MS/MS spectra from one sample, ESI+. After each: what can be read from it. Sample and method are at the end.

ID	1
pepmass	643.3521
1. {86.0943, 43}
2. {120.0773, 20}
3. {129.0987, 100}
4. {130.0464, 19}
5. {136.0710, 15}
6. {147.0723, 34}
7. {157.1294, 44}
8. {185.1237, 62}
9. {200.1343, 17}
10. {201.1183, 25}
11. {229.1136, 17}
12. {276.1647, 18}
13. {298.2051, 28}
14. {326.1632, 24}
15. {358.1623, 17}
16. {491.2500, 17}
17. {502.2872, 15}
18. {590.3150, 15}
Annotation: By mass alone: 86.0943 C5H12N+. It comes off at 3.7 min.

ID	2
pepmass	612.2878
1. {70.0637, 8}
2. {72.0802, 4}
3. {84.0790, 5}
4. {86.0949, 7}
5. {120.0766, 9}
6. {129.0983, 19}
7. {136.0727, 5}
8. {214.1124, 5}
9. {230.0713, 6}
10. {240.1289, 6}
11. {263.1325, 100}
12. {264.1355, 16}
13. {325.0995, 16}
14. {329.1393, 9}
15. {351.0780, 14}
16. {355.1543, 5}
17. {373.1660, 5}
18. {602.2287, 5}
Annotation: By mass alone: 86.0949 C5H12N+, 70.0637 C4H8N+. It comes off at 3.7 min.

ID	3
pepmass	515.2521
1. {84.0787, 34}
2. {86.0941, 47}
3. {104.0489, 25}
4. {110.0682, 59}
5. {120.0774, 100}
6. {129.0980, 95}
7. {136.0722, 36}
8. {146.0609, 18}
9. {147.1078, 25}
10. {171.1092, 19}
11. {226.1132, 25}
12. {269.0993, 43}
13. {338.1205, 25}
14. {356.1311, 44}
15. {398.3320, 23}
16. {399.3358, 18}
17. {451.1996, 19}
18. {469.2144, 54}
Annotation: By mass alone: 104.0489 C7H6N+, 86.0941 C5H12N+, 84.0787 C5H10N+. It comes off at 3.7 min.

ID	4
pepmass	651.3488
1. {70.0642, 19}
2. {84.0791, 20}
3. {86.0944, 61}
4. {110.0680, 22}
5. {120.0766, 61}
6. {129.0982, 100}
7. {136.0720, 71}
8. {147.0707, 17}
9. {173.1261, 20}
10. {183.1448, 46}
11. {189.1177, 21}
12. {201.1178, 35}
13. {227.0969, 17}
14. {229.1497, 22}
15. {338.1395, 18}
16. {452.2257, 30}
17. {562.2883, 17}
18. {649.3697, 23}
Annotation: By mass alone: 86.0944 C5H12N+, 84.0791 C5H10N+, 70.0642 C4H8N+. It comes off at 3.7 min.

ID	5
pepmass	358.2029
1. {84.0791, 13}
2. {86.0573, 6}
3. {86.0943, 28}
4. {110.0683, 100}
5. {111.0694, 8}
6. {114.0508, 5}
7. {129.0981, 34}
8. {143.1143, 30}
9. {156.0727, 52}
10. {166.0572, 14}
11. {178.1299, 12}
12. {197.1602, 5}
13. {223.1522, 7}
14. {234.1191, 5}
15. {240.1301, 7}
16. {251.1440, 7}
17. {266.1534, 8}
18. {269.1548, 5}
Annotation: By mass alone: 86.0943 C5H12N+, 84.0791 C5H10N+. It comes off at 3.8 min.

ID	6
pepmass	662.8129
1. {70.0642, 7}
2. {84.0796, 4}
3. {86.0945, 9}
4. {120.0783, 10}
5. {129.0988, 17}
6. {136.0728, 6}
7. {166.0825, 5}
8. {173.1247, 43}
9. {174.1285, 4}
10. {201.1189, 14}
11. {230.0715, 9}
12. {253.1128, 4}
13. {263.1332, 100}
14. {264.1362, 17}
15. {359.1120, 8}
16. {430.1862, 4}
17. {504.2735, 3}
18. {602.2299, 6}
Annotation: By mass alone: 86.0945 C5H12N+, 70.0642 C4H8N+. It comes off at 3.8 min.

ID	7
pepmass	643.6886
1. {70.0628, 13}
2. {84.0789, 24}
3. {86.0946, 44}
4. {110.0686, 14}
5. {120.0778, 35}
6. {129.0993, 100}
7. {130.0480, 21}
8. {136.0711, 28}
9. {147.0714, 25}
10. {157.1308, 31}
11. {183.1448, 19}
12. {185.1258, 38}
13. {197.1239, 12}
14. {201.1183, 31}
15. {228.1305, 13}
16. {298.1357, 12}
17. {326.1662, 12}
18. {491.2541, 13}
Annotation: By mass alone: 86.0946 C5H12N+, 84.0789 C5H10N+. It comes off at 3.8 min.

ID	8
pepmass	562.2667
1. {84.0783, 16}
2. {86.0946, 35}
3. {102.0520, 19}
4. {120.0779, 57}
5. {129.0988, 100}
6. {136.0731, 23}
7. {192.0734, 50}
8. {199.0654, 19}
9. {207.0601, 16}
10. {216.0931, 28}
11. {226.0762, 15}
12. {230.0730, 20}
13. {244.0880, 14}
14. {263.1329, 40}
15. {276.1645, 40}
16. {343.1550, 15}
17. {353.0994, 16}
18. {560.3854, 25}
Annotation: By mass alone: 86.0946 C5H12N+. It comes off at 3.8 min.

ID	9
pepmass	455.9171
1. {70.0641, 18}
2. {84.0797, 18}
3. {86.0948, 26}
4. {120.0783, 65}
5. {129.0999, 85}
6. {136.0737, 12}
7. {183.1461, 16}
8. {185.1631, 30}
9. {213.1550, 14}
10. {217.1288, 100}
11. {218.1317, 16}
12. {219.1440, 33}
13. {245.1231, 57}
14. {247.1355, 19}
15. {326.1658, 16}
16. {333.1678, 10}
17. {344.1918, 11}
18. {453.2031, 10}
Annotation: By mass alone: 86.0948 C5H12N+, 84.0797 C5H10N+, 70.0641 C4H8N+. It comes off at 3.8 min.

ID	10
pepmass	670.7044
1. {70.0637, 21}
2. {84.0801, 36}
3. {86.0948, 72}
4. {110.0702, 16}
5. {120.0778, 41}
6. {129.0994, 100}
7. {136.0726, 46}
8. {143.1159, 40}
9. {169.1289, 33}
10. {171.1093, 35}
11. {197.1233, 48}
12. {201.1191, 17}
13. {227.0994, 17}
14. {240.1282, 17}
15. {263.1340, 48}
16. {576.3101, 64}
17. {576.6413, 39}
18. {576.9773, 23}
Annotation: By mass alone: 86.0948 C5H12N+, 84.0801 C5H10N+, 70.0637 C4H8N+. It comes off at 3.8 min.

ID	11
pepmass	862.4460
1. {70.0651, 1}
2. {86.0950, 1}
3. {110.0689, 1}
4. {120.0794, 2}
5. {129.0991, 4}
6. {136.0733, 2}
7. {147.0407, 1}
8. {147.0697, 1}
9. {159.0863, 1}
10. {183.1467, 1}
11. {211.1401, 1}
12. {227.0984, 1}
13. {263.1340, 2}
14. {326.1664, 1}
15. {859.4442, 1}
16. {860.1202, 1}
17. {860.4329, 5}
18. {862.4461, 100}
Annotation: By mass alone: 86.0950 C5H12N+, 70.0651 C4H8N+. It comes off at 3.8 min.

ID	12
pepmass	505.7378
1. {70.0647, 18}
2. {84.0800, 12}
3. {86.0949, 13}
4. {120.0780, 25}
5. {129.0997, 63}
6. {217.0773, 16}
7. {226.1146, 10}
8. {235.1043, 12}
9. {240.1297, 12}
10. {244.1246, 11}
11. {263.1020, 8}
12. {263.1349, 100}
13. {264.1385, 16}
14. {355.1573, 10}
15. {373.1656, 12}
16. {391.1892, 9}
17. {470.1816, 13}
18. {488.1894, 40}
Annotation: By mass alone: 86.0949 C5H12N+, 84.0800 C5H10N+, 70.0647 C4H8N+. It comes off at 3.8 min.

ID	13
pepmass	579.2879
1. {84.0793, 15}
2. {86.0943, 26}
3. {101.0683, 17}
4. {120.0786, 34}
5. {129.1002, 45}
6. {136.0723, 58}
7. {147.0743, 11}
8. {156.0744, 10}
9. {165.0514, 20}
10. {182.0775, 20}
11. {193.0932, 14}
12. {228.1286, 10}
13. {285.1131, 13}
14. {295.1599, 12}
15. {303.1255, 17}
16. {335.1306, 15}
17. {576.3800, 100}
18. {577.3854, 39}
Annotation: By mass alone: 147.0743 C5H11N2O3+, 86.0943 C5H12N+, 84.0793 C5H10N+. It comes off at 3.8 min.

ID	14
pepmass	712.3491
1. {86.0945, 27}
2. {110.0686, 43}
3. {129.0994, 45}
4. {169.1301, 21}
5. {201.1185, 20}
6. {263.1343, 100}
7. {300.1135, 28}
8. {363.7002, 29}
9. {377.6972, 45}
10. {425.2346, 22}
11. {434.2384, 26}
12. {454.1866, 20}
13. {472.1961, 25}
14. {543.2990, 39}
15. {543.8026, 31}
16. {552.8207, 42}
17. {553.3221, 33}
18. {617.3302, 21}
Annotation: By mass alone: 86.0945 C5H12N+. It comes off at 3.8 min.

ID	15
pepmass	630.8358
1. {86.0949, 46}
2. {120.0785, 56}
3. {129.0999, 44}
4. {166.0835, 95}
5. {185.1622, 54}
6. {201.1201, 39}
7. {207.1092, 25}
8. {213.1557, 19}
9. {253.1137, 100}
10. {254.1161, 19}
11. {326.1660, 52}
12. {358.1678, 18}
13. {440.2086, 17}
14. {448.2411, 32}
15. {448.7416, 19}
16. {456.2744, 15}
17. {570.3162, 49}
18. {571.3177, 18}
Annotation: By mass alone: 86.0949 C5H12N+. It comes off at 3.8 min.

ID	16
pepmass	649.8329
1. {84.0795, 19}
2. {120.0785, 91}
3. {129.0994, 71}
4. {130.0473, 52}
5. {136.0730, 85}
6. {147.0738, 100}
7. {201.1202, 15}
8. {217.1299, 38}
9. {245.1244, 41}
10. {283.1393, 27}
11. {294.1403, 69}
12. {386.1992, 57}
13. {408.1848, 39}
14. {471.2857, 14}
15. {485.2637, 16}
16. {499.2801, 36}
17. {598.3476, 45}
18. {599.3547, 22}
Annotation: By mass alone: 147.0738 C5H11N2O3+, 84.0795 C5H10N+. It comes off at 3.8 min.

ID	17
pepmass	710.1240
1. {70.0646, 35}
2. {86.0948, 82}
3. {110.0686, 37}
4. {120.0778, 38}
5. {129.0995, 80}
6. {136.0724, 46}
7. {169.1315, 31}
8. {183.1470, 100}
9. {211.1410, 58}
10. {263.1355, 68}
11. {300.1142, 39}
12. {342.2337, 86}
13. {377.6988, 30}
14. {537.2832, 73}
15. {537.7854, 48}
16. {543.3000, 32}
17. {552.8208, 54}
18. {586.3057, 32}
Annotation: By mass alone: 86.0948 C5H12N+, 70.0646 C4H8N+. It comes off at 3.9 min.

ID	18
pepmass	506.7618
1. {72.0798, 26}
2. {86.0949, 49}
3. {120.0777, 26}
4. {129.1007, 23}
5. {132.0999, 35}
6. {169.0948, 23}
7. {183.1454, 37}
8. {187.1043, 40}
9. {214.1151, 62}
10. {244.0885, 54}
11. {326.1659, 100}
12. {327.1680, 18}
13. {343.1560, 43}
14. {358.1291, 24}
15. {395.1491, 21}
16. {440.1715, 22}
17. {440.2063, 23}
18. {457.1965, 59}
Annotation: By mass alone: 86.0949 C5H12N+, 72.0798 C4H10N+. It comes off at 3.9 min.

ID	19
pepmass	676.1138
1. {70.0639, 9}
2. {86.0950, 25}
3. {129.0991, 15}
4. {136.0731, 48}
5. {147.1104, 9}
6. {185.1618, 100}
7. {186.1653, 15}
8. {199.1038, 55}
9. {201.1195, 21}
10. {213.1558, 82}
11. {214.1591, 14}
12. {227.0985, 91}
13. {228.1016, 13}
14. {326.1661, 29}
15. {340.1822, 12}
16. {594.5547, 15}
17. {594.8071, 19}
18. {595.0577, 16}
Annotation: By mass alone: 147.1104 C6H15N2O2+, 86.0950 C5H12N+, 70.0639 C4H8N+. It comes off at 3.9 min.

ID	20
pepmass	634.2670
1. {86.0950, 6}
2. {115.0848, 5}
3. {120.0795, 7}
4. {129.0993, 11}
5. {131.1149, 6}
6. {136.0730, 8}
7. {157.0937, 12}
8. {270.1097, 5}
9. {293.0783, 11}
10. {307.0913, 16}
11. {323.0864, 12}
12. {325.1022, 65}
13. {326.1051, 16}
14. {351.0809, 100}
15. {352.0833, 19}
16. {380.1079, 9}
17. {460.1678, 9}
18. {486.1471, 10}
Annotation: Formula candidates: C29H40N5O11+ 0.13. By mass alone: 115.0848 C5H11N2O+, 86.0950 C5H12N+. It comes off at 3.9 min.

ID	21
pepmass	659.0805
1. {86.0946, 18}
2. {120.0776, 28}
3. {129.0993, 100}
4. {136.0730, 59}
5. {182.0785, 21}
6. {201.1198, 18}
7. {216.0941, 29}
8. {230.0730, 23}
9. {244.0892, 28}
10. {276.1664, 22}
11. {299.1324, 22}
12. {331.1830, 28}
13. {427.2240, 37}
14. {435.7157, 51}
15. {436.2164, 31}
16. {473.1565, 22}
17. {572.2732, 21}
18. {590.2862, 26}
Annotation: By mass alone: 86.0946 C5H12N+. It comes off at 3.9 min.

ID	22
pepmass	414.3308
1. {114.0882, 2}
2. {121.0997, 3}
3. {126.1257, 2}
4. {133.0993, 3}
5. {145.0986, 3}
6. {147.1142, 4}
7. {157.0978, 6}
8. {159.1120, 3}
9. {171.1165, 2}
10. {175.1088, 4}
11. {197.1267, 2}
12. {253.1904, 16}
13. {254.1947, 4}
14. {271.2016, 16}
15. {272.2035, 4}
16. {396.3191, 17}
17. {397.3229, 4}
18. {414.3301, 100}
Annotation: Tentatively Solasodine, CC1CCC2(NC1)OC1CC3C4CC=C5CC(O)CCC5(C)C4CCC3(C)C1C2C (C27H43NO2, [M+H]+). A better scan would help confirm this. It comes off at 3.9 min.
Structure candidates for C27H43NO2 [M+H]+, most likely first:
  Solasodine, CC1CCC2(NC1)OC1CC3C4CC=C5CC(O)CCC5(C)C4CCC3(C)C1C2C 67%
  CC1=C(CCC(C)CN)OC2CC3C4CC=C5CC(O)CCC5(C)C4CCC3(C)C12 4%
  CC1CCC2(NC1)OC1CC3C4CC=C5CC(O)CCC5(C)C4CCC3C1(C)C2C 3%
  CC1CCC2(NC1)OC1CC3C4CCC5CCC=C(O)C5(C)C4CCC3(C)C1C2C 3%
  other 23%
Peaks:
  121.0997 C9H13+
  126.1257 C8H16N+
  133.0993 C10H13+
  145.0986 C11H13+
  147.1142 C11H15+
  171.1165 C13H15+
  175.1088 C12H15O+
  253.1904 C19H25+
  271.2016 C19H27O+
  396.3191 C27H42NO+ loss of H2O
  414.3301 C27H44NO2+ precursor

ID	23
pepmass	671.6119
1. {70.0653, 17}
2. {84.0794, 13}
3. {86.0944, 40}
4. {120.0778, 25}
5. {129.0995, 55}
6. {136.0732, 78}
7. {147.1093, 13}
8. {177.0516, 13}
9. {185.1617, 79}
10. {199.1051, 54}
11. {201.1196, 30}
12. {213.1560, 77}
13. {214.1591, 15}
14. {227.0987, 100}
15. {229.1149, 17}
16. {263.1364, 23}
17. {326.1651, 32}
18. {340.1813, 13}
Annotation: By mass alone: 86.0944 C5H12N+, 84.0794 C5H10N+, 70.0653 C4H8N+. It comes off at 3.9 min.

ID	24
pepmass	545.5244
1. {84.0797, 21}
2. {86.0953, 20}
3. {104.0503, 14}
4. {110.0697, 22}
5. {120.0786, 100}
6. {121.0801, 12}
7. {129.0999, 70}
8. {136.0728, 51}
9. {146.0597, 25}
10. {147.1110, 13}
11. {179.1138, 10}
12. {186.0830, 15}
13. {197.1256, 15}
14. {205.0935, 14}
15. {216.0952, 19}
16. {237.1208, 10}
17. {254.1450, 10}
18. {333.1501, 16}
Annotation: By mass alone: 86.0953 C5H12N+, 84.0797 C5H10N+. It comes off at 3.9 min.

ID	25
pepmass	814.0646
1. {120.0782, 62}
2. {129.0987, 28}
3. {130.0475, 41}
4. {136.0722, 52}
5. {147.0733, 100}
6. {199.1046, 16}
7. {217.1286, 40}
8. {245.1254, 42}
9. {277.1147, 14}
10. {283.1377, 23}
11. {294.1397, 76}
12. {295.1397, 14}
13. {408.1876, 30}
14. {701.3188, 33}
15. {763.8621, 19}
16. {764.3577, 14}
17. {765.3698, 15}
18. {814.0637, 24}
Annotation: Not annotated. It comes off at 3.9 min.

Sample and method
Organism or sample type: Solanum tuberosum
Instrument: maXis
Preparation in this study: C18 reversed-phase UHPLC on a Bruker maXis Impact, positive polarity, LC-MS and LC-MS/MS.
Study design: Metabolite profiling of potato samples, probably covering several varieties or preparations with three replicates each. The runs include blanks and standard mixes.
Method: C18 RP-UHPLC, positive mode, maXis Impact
Study: Food potato 2018
Keywords: Food, potato
